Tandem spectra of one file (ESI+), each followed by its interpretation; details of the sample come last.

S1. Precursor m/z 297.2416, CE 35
183.1373 100 = C11H19O2+; 118.8408 86; 67.0538 85 = C5H7+;
95.0853 82 = C7H11+; 79.0538 74 = C6H7+; 69.0696 72 = C5H9+;
112.0021 71; 279.2305 68 = C18H31O2+ loss of H2O; 65.8969 68;
87.0252 63; 270.1280 60
Annotation: Likely formula C18H32O3 ([M+H]+, ion C18H33O3+). Retention time: 3.8 min.

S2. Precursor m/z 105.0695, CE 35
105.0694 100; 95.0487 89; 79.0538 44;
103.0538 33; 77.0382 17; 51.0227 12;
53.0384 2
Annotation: The ion is C8H9+. Retention time: 3.7 min.

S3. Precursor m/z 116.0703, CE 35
70.0647 100 = C4H8N+ loss of CH2O2; 116.0701 62 = C5H10NO2+ (precursor); 55.0175 49 = C3H3O+ loss of C2H7NO;
98.0595 37 = C5H8NO+ loss of H2O; 62.9194 10
Annotation: Likely formula C5H9NO2 ([M+H]+, ion C5H10NO2+). Retention time: 3.8 min.
Possible structures for C5H9NO2 [M+H]+ (probability): Proline, O=C(O)C1CCCN1 0.11 | not listed 0.89

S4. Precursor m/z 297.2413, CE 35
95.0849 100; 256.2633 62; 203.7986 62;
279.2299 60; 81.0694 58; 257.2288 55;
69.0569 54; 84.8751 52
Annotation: Best ion formula, uncertain: C18H33O3+. Some main peaks are unassigned, so the spectrum may be mixed. Retention time: 3.8 min.

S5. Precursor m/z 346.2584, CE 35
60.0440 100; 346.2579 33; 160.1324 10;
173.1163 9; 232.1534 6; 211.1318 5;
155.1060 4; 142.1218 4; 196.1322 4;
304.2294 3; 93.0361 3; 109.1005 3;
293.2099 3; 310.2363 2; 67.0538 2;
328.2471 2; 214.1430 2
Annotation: Formula candidates: C18H36NO5+, score 0.85. Top candidate: [M+H]+ of C18H35NO5. If C18H36NO5+: peaks explained: 232.1534 C11H22NO4+, 173.1163 C9H17O3+, 160.1324 C8H18NO2+, 60.0440 C2H6NO+. Retention time: 3.8 min.

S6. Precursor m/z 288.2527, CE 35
288.2520 100 = C16H34NO3+ (precursor); 95.0850 72 = C7H11+; 242.2106 70 = C14H28NO2+ loss of C2H6O;
69.0695 62 = C5H9+; 83.0852 54 = C6H11+; 72.0804 52 = C4H10N+;
224.1996 45 = C14H26NO+ loss of C2H8O2; 217.1933 42 = C16H25+ loss of H9NO3; 115.1003 39;
176.9204 36; 237.0881 34; 156.1525 32;
204.1849 32; 132.9345 32
Annotation: Best ion formula, uncertain: C16H34NO3+. Retention time: 3.7 min.

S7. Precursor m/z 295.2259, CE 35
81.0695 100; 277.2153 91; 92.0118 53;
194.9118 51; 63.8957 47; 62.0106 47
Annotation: The ion is C18H31O3+. Some main peaks are unassigned, so the spectrum may be mixed. Retention time: 3.8 min.

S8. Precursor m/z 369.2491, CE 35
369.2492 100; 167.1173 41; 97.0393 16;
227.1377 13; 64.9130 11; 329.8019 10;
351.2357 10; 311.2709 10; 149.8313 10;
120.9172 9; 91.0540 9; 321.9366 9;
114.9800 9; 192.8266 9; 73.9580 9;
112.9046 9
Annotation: Formula candidates: C18H33N4O4+, score 0.29; C16H38N2O5P+, score 0.11. Retention time: 3.9 min.

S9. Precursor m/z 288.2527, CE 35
288.2528 100 = C16H34NO3+ (precursor); 242.2103 57 = C14H28NO2+ loss of C2H6O; 69.0695 48 = C5H9+;
217.1940 34 = C16H25+ loss of H9NO3; 83.0851 29 = C6H11+; 260.1977 27;
107.1027 25; 59.0734 24; 185.9824 24;
95.0852 23 = C7H11+; 88.0903 23; 144.8439 22;
71.0820 22
Annotation: Best ion formula, uncertain: C16H34NO3+. Retention time: 3.8 min.

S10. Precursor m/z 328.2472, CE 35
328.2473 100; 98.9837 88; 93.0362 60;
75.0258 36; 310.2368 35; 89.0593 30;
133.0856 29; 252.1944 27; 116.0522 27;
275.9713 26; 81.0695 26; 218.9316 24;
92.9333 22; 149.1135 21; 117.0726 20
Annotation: Best ion formula, uncertain: C18H34NO4+. This scan alone may not settle the call. Some main peaks are unassigned, so the spectrum may be mixed. The spectrum may be mixed. Retention time: 3.8 min.

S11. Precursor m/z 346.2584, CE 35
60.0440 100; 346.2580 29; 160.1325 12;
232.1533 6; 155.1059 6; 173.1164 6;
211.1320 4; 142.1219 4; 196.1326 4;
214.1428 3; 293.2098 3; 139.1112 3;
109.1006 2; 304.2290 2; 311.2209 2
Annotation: Formula candidates: C18H36NO5+, score 0.88. Top candidate: [M+H]+ of C18H35NO5. If C18H36NO5+: main product ions: 232.1533 C11H22NO4+, 173.1164 C9H17O3+, 160.1325 C8H18NO2+, 155.1059 C9H15O2+, 142.1219 C8H16NO+, 60.0440 C2H6NO+. Retention time: 3.9 min.

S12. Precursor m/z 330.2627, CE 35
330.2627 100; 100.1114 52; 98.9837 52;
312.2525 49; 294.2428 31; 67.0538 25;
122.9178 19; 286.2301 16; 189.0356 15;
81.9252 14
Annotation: Best ion formula, uncertain: C18H36NO4+. This scan alone may not settle the call. Retention time: 3.8 min.

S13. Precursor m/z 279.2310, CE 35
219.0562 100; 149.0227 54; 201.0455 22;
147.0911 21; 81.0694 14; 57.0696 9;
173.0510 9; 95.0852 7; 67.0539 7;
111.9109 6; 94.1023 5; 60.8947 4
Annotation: The ion is C18H31O2+. Another ion of the same compound would help confirm this. Some main peaks are unassigned, so the spectrum may be mixed. The spectrum may be mixed. Retention time: 3.8 min.

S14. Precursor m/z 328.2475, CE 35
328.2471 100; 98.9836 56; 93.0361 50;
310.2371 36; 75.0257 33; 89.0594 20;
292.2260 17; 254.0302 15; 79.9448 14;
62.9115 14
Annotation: Best ion formula, uncertain: C18H34NO4+. This scan alone may not settle the call. Retention time: 3.7 min.

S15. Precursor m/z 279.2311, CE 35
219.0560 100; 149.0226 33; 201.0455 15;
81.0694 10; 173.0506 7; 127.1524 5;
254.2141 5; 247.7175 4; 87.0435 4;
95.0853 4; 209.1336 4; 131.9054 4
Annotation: The ion is C18H31O2+. This scan alone may not settle the call. Some main peaks are unassigned, so the spectrum may be mixed. The spectrum may be mixed. Retention time: 3.9 min.

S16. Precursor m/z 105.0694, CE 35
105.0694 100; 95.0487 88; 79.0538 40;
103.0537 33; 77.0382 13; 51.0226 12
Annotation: The ion is C8H9+. Retention time: 3.8 min.

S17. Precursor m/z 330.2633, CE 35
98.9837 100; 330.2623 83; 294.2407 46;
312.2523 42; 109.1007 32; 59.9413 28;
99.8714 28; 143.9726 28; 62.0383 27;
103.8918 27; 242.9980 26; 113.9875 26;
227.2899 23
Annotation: Best ion formula, uncertain: C18H36NO4+. This scan alone may not settle the call. Some main peaks are unassigned, so the spectrum may be mixed. Retention time: 3.7 min.

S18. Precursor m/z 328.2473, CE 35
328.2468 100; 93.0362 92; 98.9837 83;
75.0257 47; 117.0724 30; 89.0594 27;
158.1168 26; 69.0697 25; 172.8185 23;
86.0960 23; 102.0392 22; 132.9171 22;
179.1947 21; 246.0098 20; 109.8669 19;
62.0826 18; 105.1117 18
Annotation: Best ion formula, uncertain: C18H34NO4+. This scan alone may not settle the call. Some main peaks are unassigned, so the spectrum may be mixed. Retention time: 3.8 min.

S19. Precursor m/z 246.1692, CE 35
85.0280 100 = C4H5O2+; 246.1698 41 = C12H24NO4+ (precursor); 60.0803 23 = C3H10N+;
81.0690 21 = C6H9+; 122.0174 20; 189.1388 19;
97.0524 18; 83.9724 18
Annotation: Best ion formula, uncertain: C12H24NO4+. Retention time: 3.7 min.

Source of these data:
Organism or sample type: Homo sapiens
MS platform: Obitrap ID-X Tribrid
Study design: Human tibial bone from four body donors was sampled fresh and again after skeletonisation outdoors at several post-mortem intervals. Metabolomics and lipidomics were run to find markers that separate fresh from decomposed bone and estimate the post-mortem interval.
Method: HILIC, positive ESI, metabolomics
Material: tibial bone
Decomposition stage: Skeletonised
Time: 872 days post-mortem
Clinical group: deceased body donor
Study: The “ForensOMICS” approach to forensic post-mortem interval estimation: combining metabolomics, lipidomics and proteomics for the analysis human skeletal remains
